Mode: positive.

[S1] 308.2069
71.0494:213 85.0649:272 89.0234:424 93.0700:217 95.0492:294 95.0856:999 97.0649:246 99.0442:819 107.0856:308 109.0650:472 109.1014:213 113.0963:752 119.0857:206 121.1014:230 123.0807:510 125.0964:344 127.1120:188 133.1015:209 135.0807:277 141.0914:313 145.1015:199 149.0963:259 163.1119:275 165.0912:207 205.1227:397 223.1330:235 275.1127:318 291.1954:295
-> Likely formula C14H26O6 ([M+NH4]+, ion C14H30NO6+). Estimated probability 0.80. Elutes at 2.9 min.
Peak assignments: m/z 71.0494 C4H7O+; m/z 85.0649 C5H9O+; m/z 89.0234 C3H5O3+; m/z 93.0700 C7H9+; m/z 95.0492 C6H7O+; m/z 95.0856 C7H11+; m/z 97.0649 C6H9O+; m/z 99.0442 C5H7O2+; m/z 107.0856 C8H11+; m/z 109.0650 C7H9O+; m/z 109.1014 C8H13+; m/z 113.0963 C7H13O+; m/z 119.0857 C9H11+; m/z 121.1014 C9H13+; m/z 125.0964 C8H13O+; m/z 127.1120 C8H15O+; m/z 133.1015 C10H13+; m/z 135.0807 C9H11O+; m/z 141.0914 C8H13O2+; m/z 145.1015 C11H13+; m/z 149.0963 C10H13O+; m/z 163.1119 C11H15O+; m/z 165.0912 C10H13O2+; m/z 205.1227 C13H17O2+; m/z 223.1330 C13H19O3+ (loss of CH11NO3)

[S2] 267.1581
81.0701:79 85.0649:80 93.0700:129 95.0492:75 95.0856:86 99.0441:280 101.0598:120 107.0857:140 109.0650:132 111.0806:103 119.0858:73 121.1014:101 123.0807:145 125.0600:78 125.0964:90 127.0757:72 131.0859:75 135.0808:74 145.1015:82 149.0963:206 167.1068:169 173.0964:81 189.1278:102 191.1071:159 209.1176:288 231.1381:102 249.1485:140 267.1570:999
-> Losses from the precursor: H2O to 249.1485, 2 H2O to 231.1381, C6H10O4 to 121.1014. Small ions: 149.0963 C10H13O+, 145.1015 C11H13+, 135.0808 C9H11O+, 131.0859 C10H11+, 127.0757 C7H11O2+, 125.0964 C8H13O+, 125.0600 C7H9O2+, 121.1014 C9H13+, 119.0858 C9H11+, 111.0806 C7H11O+, 109.0650 C7H9O+, 107.0857 C8H11+, 101.0598 C5H9O2+, 99.0441 C5H7O2+, 95.0856 C7H11+, 95.0492 C6H7O+, 93.0700 C7H9+, 85.0649 C5H9O+, 81.0701 C6H9+. Elutes at 2.9 min.

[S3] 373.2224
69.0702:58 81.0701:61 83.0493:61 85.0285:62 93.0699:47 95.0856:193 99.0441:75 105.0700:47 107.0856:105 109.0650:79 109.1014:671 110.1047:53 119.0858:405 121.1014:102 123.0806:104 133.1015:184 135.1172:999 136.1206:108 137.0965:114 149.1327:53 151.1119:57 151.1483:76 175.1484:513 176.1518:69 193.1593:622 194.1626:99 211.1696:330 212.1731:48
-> Likely formula C19H32O7 ([M+H]+, ion C19H33O7+). Class: Fatty Acyls. Estimated probability 0.98. Elutes at 2.9 min.
Possible structures for C19H32O7 [M+H]+ (probability): CC1=CC(=O)CC(C)(C)C1CCC(C)OC1OC(CO)C(O)C(O)C1O, p=0.12; something else, p=0.88
Peak assignments: m/z 69.0702 C5H9+; m/z 81.0701 C6H9+; m/z 83.0493 C5H7O+; m/z 85.0285 C4H5O2+; m/z 93.0699 C7H9+; m/z 95.0856 C7H11+; m/z 99.0441 C5H7O2+; m/z 105.0700 C8H9+; m/z 107.0856 C8H11+; m/z 109.0650 C7H9O+; m/z 109.1014 C8H13+; m/z 119.0858 C9H11+; m/z 121.1014 C9H13+; m/z 133.1015 C10H13+; m/z 135.1172 C10H15+; m/z 137.0965 C9H13O+; m/z 149.1327 C11H17+; m/z 151.1119 C10H15O+; m/z 151.1483 C11H19+; m/z 175.1484 C13H19+; m/z 193.1593 C13H21O+; m/z 211.1696 C13H23O2+

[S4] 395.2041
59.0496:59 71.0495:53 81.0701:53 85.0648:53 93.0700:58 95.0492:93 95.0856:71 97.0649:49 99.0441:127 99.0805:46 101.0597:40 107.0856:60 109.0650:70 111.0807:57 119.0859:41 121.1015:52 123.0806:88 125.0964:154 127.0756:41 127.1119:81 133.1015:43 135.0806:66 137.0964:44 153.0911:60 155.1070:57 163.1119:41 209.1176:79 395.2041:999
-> Ion formula probably C19H32NaO7+. Another ion of the same compound would help confirm this. Estimated probability 0.81. Elutes at 3.0 min.
Peak assignments: m/z 59.0496 C3H7O+; m/z 71.0495 C4H7O+; m/z 81.0701 C6H9+; m/z 85.0648 C5H9O+; m/z 93.0700 C7H9+; m/z 95.0492 C6H7O+; m/z 95.0856 C7H11+; m/z 97.0649 C6H9O+; m/z 99.0441 C5H7O2+; m/z 99.0805 C6H11O+; m/z 101.0597 C5H9O2+; m/z 107.0856 C8H11+; m/z 109.0650 C7H9O+; m/z 111.0807 C7H11O+; m/z 119.0859 C9H11+; m/z 121.1015 C9H13+; m/z 125.0964 C8H13O+; m/z 127.0756 C7H11O2+; m/z 127.1119 C8H15O+; m/z 133.1015 C10H13+; m/z 135.0806 C9H11O+; m/z 137.0964 C9H13O+; m/z 153.0911 C9H13O2+; m/z 155.1070 C9H15O2+; m/z 163.1119 C11H15O+; m/z 209.1176 C12H17O3+; m/z 395.2041 C19H32NaO7+ precursor

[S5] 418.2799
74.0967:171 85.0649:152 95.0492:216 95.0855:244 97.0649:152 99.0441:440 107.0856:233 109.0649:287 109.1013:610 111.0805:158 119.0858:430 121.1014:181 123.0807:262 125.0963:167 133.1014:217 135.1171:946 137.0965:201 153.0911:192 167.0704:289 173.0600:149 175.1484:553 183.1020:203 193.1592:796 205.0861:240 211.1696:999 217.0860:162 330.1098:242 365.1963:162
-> Likely formula C21H36O7 ([M+NH4]+, ion C21H40NO7+). Estimated probability 0.83. Elutes at 3.0 min.
Peak assignments: m/z 85.0649 C5H9O+; m/z 95.0492 C6H7O+; m/z 95.0855 C7H11+; m/z 97.0649 C6H9O+; m/z 99.0441 C5H7O2+; m/z 107.0856 C8H11+; m/z 109.0649 C7H9O+; m/z 109.1013 C8H13+; m/z 111.0805 C7H11O+; m/z 119.0858 C9H11+; m/z 121.1014 C9H13+; m/z 125.0963 C8H13O+; m/z 133.1014 C10H13+; m/z 135.1171 C10H15+; m/z 137.0965 C9H13O+; m/z 153.0911 C9H13O2+; m/z 167.0704 C9H11O3+; m/z 173.0600 C11H9O2+; m/z 175.1484 C13H19+; m/z 183.1020 C10H15O3+; m/z 193.1592 C13H21O+; m/z 205.0861 C12H13O3+; m/z 211.1696 C13H23O2+; m/z 217.0860 C13H13O3+

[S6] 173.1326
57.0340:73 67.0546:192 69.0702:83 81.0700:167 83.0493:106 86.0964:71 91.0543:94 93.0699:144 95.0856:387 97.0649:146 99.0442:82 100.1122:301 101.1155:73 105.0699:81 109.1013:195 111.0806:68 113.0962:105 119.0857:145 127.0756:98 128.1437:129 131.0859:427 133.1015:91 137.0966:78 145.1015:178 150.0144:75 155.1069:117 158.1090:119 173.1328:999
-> Losses from the precursor: C2H4 to 145.1015, C3H6 to 131.0859, C5H8 to 105.0699, C6H6 to 95.0856. Small ions: 145.1015 C11H13+, 133.1015 C10H13+, 131.0859 C10H11+, 119.0857 C9H11+, 105.0699 C8H9+, 95.0856 C7H11+, 93.0699 C7H9+, 91.0543 C7H7+, 81.0700 C6H9+, 69.0702 C5H9+, 67.0546 C5H7+. Possible markers: 91.0543 (benzyl or tropylium). Elutes at 2.9 min.

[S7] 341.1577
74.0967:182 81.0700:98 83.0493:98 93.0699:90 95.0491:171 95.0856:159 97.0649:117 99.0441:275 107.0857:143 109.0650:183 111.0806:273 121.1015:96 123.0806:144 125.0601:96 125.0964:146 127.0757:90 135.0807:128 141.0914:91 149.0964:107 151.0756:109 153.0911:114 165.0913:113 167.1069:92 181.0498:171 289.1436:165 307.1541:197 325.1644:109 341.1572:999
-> Ion formula probably C15H26NaO7+. This spectrum alone may not be enough to confirm it. Estimated probability 0.63. Elutes at 3.1 min.
Peak assignments: m/z 81.0700 C6H9+; m/z 83.0493 C5H7O+; m/z 93.0699 C7H9+; m/z 95.0491 C6H7O+; m/z 95.0856 C7H11+; m/z 97.0649 C6H9O+; m/z 99.0441 C5H7O2+; m/z 107.0857 C8H11+; m/z 109.0650 C7H9O+; m/z 111.0806 C7H11O+; m/z 121.1015 C9H13+; m/z 125.0601 C7H9O2+; m/z 125.0964 C8H13O+; m/z 127.0757 C7H11O2+; m/z 135.0807 C9H11O+; m/z 141.0914 C8H13O2+; m/z 149.0964 C10H13O+; m/z 151.0756 C9H11O2+; m/z 153.0911 C9H13O2+; m/z 165.0913 C10H13O2+; m/z 167.1069 C10H15O2+; m/z 181.0498 C9H9O4+; m/z 341.1572 C15H26NaO7+ precursor

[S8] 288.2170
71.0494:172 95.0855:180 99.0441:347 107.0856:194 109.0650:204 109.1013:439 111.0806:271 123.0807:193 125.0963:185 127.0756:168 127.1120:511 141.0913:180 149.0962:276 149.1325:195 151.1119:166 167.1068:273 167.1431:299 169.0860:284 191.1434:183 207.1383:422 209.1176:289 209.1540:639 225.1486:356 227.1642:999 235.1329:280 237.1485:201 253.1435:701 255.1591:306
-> Ion formula probably C15H30NO4+. This scan alone may not settle the call. Estimated probability 0.80. Elutes at 3.0 min.
Peak assignments: m/z 71.0494 C4H7O+; m/z 95.0855 C7H11+; m/z 99.0441 C5H7O2+; m/z 107.0856 C8H11+; m/z 109.0650 C7H9O+; m/z 109.1013 C8H13+; m/z 111.0806 C7H11O+; m/z 125.0963 C8H13O+; m/z 127.0756 C7H11O2+; m/z 127.1120 C8H15O+; m/z 141.0913 C8H13O2+; m/z 149.0962 C10H13O+; m/z 149.1325 C11H17+; m/z 151.1119 C10H15O+; m/z 167.1431 C11H19O+; m/z 191.1434 C13H19O+ (loss of C2H11NO3); m/z 207.1383 C13H19O2+ (loss of C2H11NO2); m/z 209.1540 C13H21O2+ (loss of C2H9NO2); m/z 225.1486 C13H21O3+ (loss of C2H9NO); m/z 227.1642 C13H23O3+ (loss of C2H7NO)

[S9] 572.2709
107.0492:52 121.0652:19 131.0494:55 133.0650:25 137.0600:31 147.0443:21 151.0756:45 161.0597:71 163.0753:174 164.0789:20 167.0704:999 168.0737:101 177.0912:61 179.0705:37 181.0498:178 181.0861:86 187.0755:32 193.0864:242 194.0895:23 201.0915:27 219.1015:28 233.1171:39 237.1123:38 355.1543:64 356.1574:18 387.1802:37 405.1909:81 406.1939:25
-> [M+NH4]+ of C27H38O12; a weak lead is Ssioriside, COc1cc(CC(CO)C(COC2OCC(O)C(O)C2O)Cc2cc(OC)c(O)c(OC)c2)cc(OC)c1O or something close to it. Class: Lignan glycosides. Estimated probability 0.68. Elutes at 2.9 min.
Possible structures for C27H38O12 [M+NH4]+ (probability): Ssioriside, COc1cc(CC(CO)C(COC2OCC(O)C(O)C2O)Cc2cc(OC)c(O)c(OC)c2)cc(OC)c1O, p=0.68; something else, p=0.32
Peak assignments: m/z 107.0492 C7H7O+; m/z 131.0494 C9H7O+; m/z 151.0756 C9H11O2+; m/z 161.0597 C10H9O2+; m/z 163.0753 C10H11O2+; m/z 167.0704 C9H11O3+; m/z 177.0912 C11H13O2+; m/z 181.0498 C9H9O4+; m/z 181.0861 C10H13O3+; m/z 193.0864 C11H13O3+; m/z 405.1909 C22H29O7+

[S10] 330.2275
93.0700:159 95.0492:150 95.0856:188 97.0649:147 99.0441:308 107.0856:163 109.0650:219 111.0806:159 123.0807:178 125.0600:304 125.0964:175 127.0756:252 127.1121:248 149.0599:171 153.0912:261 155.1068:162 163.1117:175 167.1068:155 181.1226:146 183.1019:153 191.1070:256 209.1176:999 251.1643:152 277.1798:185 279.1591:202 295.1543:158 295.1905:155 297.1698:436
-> The ion is C17H32NO5+. This scan alone may not settle the call. Estimated probability 0.93. Elutes at 2.9 min.
Peak assignments: m/z 93.0700 C7H9+; m/z 95.0492 C6H7O+; m/z 95.0856 C7H11+; m/z 97.0649 C6H9O+; m/z 99.0441 C5H7O2+; m/z 107.0856 C8H11+; m/z 109.0650 C7H9O+; m/z 111.0806 C7H11O+; m/z 125.0600 C7H9O2+; m/z 125.0964 C8H13O+; m/z 127.0756 C7H11O2+; m/z 127.1121 C8H15O+; m/z 149.0599 C9H9O2+; m/z 153.0912 C9H13O2+; m/z 155.1068 C9H15O2+; m/z 163.1117 C11H15O+; m/z 167.1068 C10H15O2+; m/z 181.1226 C11H17O2+; m/z 183.1019 C10H15O3+; m/z 251.1643 C15H23O3+ (loss of C2H9NO2); m/z 277.1798 C17H25O3+ (loss of 2 H2O + NH3); m/z 295.1905 C17H27O4+ (loss of H2O + NH3)

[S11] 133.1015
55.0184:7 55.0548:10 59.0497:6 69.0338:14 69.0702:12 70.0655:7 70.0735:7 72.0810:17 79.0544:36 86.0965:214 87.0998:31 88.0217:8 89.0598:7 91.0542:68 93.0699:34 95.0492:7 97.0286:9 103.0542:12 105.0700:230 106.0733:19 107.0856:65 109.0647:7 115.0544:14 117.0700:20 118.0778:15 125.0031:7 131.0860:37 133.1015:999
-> Losses from the precursor: C2H4 to 105.0700, C3H6 to 91.0542. Small ions: 131.0860 C10H11+, 117.0700 C9H9+, 107.0856 C8H11+, 105.0700 C8H9+, 103.0542 C8H7+, 93.0699 C7H9+, 91.0542 C7H7+, 79.0544 C6H7+. Possible markers: 91.0542 (benzyl or tropylium). Elutes at 2.9 min.

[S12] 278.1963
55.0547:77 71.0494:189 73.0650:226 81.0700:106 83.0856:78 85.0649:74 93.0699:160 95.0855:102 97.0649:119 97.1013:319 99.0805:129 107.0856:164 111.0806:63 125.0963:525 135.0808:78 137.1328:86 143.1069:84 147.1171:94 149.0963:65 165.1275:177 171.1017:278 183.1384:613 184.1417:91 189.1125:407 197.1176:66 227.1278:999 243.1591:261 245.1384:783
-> Likely formula C13H24O5 ([M+NH4]+, ion C13H28NO5+). Estimated probability 0.96. Elutes at 3.0 min.
Possible structures for C13H24O5 [M+NH4]+ (probability): 9-(4-hydroxybutoxy)-9-oxononanoic acid, O=C(O)CCCCCCCC(=O)OCCCCO, p=0.18; something else, p=0.82
Peak assignments: m/z 55.0547 C4H7+; m/z 71.0494 C4H7O+; m/z 73.0650 C4H9O+; m/z 81.0700 C6H9+; m/z 83.0856 C6H11+; m/z 85.0649 C5H9O+; m/z 93.0699 C7H9+; m/z 95.0855 C7H11+; m/z 97.0649 C6H9O+; m/z 97.1013 C7H13+; m/z 99.0805 C6H11O+; m/z 107.0856 C8H11+; m/z 111.0806 C7H11O+; m/z 125.0963 C8H13O+; m/z 135.0808 C9H11O+; m/z 137.1328 C10H17+; m/z 143.1069 C8H15O2+; m/z 147.1171 C11H15+; m/z 149.0963 C10H13O+; m/z 165.1275 C11H17O+; m/z 183.1384 C11H19O2+ (loss of C2H9NO3); m/z 189.1125 C9H17O4+ (loss of C4H11NO); m/z 197.1176 C11H17O3+ (loss of C2H11NO2); m/z 243.1591 C13H23O4+ (loss of H2O + NH3)

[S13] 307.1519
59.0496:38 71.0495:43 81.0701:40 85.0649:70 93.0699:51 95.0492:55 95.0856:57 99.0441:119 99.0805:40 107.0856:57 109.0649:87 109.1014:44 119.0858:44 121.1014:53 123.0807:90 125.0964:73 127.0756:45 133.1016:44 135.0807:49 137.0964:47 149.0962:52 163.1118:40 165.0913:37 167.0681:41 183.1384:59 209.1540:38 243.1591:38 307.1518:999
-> Likely formula C15H24O5 ([M+Na]+, ion C15H24NaO5+). Estimated probability 0.84. Elutes at 3.0 min.
Peak assignments: m/z 59.0496 C3H7O+; m/z 71.0495 C4H7O+; m/z 81.0701 C6H9+; m/z 85.0649 C5H9O+; m/z 93.0699 C7H9+; m/z 95.0492 C6H7O+; m/z 95.0856 C7H11+; m/z 99.0441 C5H7O2+; m/z 99.0805 C6H11O+; m/z 107.0856 C8H11+; m/z 109.0649 C7H9O+; m/z 109.1014 C8H13+; m/z 119.0858 C9H11+; m/z 121.1014 C9H13+; m/z 125.0964 C8H13O+; m/z 127.0756 C7H11O2+; m/z 133.1016 C10H13+; m/z 135.0807 C9H11O+; m/z 137.0964 C9H13O+; m/z 149.0962 C10H13O+; m/z 163.1118 C11H15O+; m/z 165.0913 C10H13O2+; m/z 167.0681 C7H12NaO3+; m/z 183.1384 C11H19O2+; m/z 209.1540 C13H21O2+ (loss of C2H3NaO3); m/z 243.1591 C13H23O4+ (loss of C2HNaO); m/z 307.1518 C15H24NaO5+ precursor

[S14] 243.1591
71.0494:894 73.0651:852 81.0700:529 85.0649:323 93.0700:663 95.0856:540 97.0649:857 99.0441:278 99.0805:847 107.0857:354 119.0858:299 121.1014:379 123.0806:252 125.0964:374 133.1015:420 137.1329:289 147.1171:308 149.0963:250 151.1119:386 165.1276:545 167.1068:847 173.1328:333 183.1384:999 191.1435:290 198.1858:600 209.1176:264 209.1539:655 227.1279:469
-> Likely formula C13H22O4 ([M+H]+, ion C13H23O4+). Estimated probability 0.88. Elutes at 3.1 min.
Peak assignments: m/z 71.0494 C4H7O+; m/z 73.0651 C4H9O+; m/z 81.0700 C6H9+; m/z 85.0649 C5H9O+; m/z 93.0700 C7H9+; m/z 95.0856 C7H11+; m/z 97.0649 C6H9O+; m/z 99.0441 C5H7O2+; m/z 99.0805 C6H11O+; m/z 107.0857 C8H11+; m/z 119.0858 C9H11+; m/z 121.1014 C9H13+; m/z 125.0964 C8H13O+; m/z 133.1015 C10H13+; m/z 137.1329 C10H17+; m/z 147.1171 C11H15+ (loss of C2H8O4); m/z 149.0963 C10H13O+ (loss of C3H10O3); m/z 151.1119 C10H15O+ (loss of C3H8O3); m/z 165.1276 C11H17O+ (loss of C2H6O3); m/z 167.1068 C10H15O2+ (loss of C3H8O2); m/z 183.1384 C11H19O2+ (loss of C2H4O2); m/z 209.1176 C12H17O3+ (loss of CH6O); m/z 227.1279 C12H19O4+ (loss of CH4)

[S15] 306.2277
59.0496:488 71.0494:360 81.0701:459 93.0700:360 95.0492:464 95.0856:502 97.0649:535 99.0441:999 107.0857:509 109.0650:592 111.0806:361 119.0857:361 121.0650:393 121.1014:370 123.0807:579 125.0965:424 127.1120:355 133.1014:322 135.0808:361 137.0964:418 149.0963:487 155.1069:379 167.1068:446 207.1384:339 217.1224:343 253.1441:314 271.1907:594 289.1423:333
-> Ion formula probably C15H32NO5+. Another ion of the same compound would help confirm this. Estimated probability 0.81. Elutes at 3.0 min.
Peak assignments: m/z 59.0496 C3H7O+; m/z 71.0494 C4H7O+; m/z 81.0701 C6H9+; m/z 93.0700 C7H9+; m/z 95.0492 C6H7O+; m/z 95.0856 C7H11+; m/z 97.0649 C6H9O+; m/z 99.0441 C5H7O2+; m/z 107.0857 C8H11+; m/z 109.0650 C7H9O+; m/z 111.0806 C7H11O+; m/z 119.0857 C9H11+; m/z 121.0650 C8H9O+; m/z 121.1014 C9H13+; m/z 125.0965 C8H13O+; m/z 127.1120 C8H15O+; m/z 133.1014 C10H13+; m/z 135.0808 C9H11O+; m/z 137.0964 C9H13O+; m/z 149.0963 C10H13O+; m/z 155.1069 C9H15O2+; m/z 167.1068 C10H15O2+; m/z 207.1384 C13H19O2+ (loss of C2H13NO3); m/z 271.1907 C15H27O4+ (loss of H2O + NH3)

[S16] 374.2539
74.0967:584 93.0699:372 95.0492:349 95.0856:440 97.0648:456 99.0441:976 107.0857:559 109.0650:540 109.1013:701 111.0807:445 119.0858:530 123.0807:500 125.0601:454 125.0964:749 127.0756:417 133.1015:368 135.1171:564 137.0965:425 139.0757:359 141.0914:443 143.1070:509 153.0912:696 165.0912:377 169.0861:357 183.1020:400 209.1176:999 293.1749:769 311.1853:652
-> Ion formula probably C19H36NO6+. Estimated probability 0.86. Elutes at 3.1 min.
Peak assignments: m/z 93.0699 C7H9+; m/z 95.0492 C6H7O+; m/z 95.0856 C7H11+; m/z 97.0648 C6H9O+; m/z 99.0441 C5H7O2+; m/z 107.0857 C8H11+; m/z 109.0650 C7H9O+; m/z 109.1013 C8H13+; m/z 111.0807 C7H11O+; m/z 119.0858 C9H11+; m/z 125.0601 C7H9O2+; m/z 125.0964 C8H13O+; m/z 127.0756 C7H11O2+; m/z 133.1015 C10H13+; m/z 135.1171 C10H15+; m/z 137.0965 C9H13O+; m/z 139.0757 C8H11O2+; m/z 141.0914 C8H13O2+; m/z 143.1070 C8H15O2+; m/z 153.0912 C9H13O2+; m/z 165.0912 C10H13O2+; m/z 169.0861 C9H13O3+; m/z 183.1020 C10H15O3+; m/z 293.1749 C17H25O4+ (loss of C2H11NO2); m/z 311.1853 C17H27O5+ (loss of C2H9NO)

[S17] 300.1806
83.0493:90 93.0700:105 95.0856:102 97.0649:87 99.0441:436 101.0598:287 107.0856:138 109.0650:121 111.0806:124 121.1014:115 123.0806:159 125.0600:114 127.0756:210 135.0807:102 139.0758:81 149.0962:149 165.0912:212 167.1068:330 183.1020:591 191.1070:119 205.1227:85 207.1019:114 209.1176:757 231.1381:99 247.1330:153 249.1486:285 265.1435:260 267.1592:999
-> Ion formula probably C15H26NO5+. Estimated probability 0.76. Elutes at 2.9 min.
Peak assignments: m/z 83.0493 C5H7O+; m/z 93.0700 C7H9+; m/z 95.0856 C7H11+; m/z 97.0649 C6H9O+; m/z 99.0441 C5H7O2+; m/z 101.0598 C5H9O2+; m/z 107.0856 C8H11+; m/z 109.0650 C7H9O+; m/z 111.0806 C7H11O+; m/z 121.1014 C9H13+; m/z 125.0600 C7H9O2+; m/z 127.0756 C7H11O2+; m/z 135.0807 C9H11O+; m/z 139.0758 C8H11O2+; m/z 149.0962 C10H13O+; m/z 165.0912 C10H13O2+; m/z 167.1068 C10H15O2+; m/z 183.1020 C10H15O3+; m/z 191.1070 C12H15O2+; m/z 205.1227 C13H17O2+ (loss of C2H9NO3); m/z 207.1019 C12H15O3+ (loss of C3H11NO2); m/z 209.1176 C12H17O3+ (loss of C3H9NO2); m/z 247.1330 C15H19O3+ (loss of 2 H2O + NH3); m/z 265.1435 C15H21O4+ (loss of H2O + NH3)

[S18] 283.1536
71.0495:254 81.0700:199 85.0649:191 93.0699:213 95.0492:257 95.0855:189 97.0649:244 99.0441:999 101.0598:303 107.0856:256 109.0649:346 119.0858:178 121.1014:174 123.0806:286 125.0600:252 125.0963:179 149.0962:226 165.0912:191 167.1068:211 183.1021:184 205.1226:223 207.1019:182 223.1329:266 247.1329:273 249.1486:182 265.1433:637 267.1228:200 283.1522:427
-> Ion formula probably C15H23O5+. This scan alone may not settle the call. Estimated probability 0.75. Elutes at 2.9 min.
Peak assignments: m/z 71.0495 C4H7O+; m/z 81.0700 C6H9+; m/z 85.0649 C5H9O+; m/z 93.0699 C7H9+; m/z 95.0492 C6H7O+; m/z 95.0855 C7H11+; m/z 97.0649 C6H9O+; m/z 99.0441 C5H7O2+; m/z 101.0598 C5H9O2+; m/z 107.0856 C8H11+; m/z 109.0649 C7H9O+; m/z 119.0858 C9H11+; m/z 121.1014 C9H13+; m/z 125.0600 C7H9O2+; m/z 125.0963 C8H13O+; m/z 149.0962 C10H13O+; m/z 165.0912 C10H13O2+; m/z 167.1068 C10H15O2+; m/z 183.1021 C10H15O3+; m/z 205.1226 C13H17O2+ (loss of C2H6O3); m/z 207.1019 C12H15O3+ (loss of C3H8O2); m/z 223.1329 C13H19O3+ (loss of C2H4O2); m/z 247.1329 C15H19O3+ (loss of 2 H2O); m/z 265.1433 C15H21O4+ (loss of H2O); m/z 267.1228 C14H19O5+ (loss of CH4); m/z 283.1522 C15H23O5+ precursor

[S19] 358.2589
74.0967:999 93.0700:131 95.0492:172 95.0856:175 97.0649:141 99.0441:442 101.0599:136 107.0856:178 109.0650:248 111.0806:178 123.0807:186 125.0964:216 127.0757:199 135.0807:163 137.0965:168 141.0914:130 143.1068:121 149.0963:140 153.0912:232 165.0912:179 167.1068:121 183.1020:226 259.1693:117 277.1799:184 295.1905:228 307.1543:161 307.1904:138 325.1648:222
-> Ion formula probably C19H36NO5+. Estimated probability 0.84. Elutes at 3.1 min.
Peak assignments: m/z 93.0700 C7H9+; m/z 95.0492 C6H7O+; m/z 95.0856 C7H11+; m/z 97.0649 C6H9O+; m/z 99.0441 C5H7O2+; m/z 101.0599 C5H9O2+; m/z 107.0856 C8H11+; m/z 109.0650 C7H9O+; m/z 111.0806 C7H11O+; m/z 125.0964 C8H13O+; m/z 127.0757 C7H11O2+; m/z 135.0807 C9H11O+; m/z 137.0965 C9H13O+; m/z 141.0914 C8H13O2+; m/z 143.1068 C8H15O2+; m/z 149.0963 C10H13O+; m/z 153.0912 C9H13O2+; m/z 165.0912 C10H13O2+; m/z 167.1068 C10H15O2+; m/z 183.1020 C10H15O3+; m/z 259.1693 C17H23O2+ (loss of C2H13NO3); m/z 277.1799 C17H25O3+ (loss of C2H11NO2); m/z 295.1905 C17H27O4+ (loss of C2H9NO)

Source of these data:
Species: Homo sapiens
Acquired on: Q Exactive
Study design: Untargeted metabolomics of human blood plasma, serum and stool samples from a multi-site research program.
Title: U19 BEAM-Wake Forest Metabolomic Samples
Keywords: Serum, Plasma, Fecal
Repository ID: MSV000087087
